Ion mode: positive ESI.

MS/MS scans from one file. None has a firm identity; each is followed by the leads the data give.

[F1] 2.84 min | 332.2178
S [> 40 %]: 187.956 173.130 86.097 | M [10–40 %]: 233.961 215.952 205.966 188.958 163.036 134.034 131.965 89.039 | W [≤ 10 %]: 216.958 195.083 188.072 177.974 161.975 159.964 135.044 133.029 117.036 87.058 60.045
By mass alone: 89.039 C7H5+, 86.097 C5H12N+, 60.045 C2H6NO+. Commonly read as 86.097 (leucine or isoleucine immonium), though other structures fit.

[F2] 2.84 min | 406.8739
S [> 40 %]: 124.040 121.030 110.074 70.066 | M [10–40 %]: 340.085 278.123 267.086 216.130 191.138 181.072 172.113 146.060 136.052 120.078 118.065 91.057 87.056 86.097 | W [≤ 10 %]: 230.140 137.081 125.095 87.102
By mass alone: 172.113 C12H14N+, 87.056 C3H7N2O+, 86.097 C5H12N+, 70.066 C4H8N+. Commonly read as 86.097 (leucine or isoleucine immonium), 70.066 (proline immonium), though other structures fit.

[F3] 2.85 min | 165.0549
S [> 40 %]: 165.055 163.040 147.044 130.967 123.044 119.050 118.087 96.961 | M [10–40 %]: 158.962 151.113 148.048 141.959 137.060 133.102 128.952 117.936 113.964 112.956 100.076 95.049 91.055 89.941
Ion formula C9H9O3+; adduct and structure open.
